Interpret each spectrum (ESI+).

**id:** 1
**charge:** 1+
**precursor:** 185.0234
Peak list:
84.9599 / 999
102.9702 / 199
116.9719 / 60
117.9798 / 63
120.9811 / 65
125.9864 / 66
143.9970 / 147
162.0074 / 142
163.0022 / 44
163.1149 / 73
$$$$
Reads as calcium adduct ion (CaC5H9N2O3+). Confidence 0.93. tR 5.4 min.

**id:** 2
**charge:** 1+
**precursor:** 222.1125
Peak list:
91.0542 / 160 C7H7+
119.0492 / 427 C8H7O+
135.0442 / 140 C8H7O2+ loss of C4H9NO
149.0236 / 223 C8H5O3+ loss of C4H11N
163.0390 / 288 C9H7O3+ loss of C3H9N
176.9807 / 344
178.1228 / 420 C11H16NO+ loss of CO2
194.9914 / 74
199.9966 / 388
222.1127 / 999 precursor
$$$$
Best ion formula, uncertain: C12H16NO3+. Confidence 0.69. tR 5.5 min.

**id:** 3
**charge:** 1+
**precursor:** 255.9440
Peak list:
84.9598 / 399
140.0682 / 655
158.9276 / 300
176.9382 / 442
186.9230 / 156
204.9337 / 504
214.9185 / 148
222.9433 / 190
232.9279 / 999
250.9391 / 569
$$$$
Likely inorganic or metal-containing ion. Confidence 0.80. tR 5.5 min.

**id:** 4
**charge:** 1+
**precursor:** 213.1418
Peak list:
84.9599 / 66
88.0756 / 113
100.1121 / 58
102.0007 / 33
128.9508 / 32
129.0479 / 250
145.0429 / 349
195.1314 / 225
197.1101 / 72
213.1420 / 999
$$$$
Precursor loses H2O to 195.1314. tR 5.4 min.

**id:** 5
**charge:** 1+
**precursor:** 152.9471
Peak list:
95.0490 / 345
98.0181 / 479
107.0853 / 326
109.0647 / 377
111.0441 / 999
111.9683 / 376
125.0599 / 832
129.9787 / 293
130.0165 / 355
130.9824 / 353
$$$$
No annotation. tR 5.4 min.

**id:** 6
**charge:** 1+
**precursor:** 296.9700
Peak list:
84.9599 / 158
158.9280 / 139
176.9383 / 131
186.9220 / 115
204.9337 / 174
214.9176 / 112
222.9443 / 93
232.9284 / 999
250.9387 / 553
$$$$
Likely inorganic or metal-containing ion. Confidence 0.80. tR 5.4 min.

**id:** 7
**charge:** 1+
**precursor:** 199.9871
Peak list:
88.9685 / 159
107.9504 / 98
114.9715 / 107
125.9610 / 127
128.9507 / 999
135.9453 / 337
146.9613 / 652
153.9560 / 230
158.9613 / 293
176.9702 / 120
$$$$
Likely inorganic or metal-containing ion. Confidence 0.80. tR 5.5 min.

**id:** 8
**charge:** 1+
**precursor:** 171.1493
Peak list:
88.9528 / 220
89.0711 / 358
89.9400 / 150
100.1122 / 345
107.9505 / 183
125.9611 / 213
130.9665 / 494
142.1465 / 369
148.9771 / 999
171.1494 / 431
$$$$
C9H19N2O+; most likely C9H18N2O as [M+H]+. No structure assigned. Much of the strong signal is not assigned to this ion. tR 5.4 min.

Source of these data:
Instrument: Q Exactive
Run type: blank
Method: positive mode
Dataset: Marine DOM Hawaii K-Bay Survey
MassIVE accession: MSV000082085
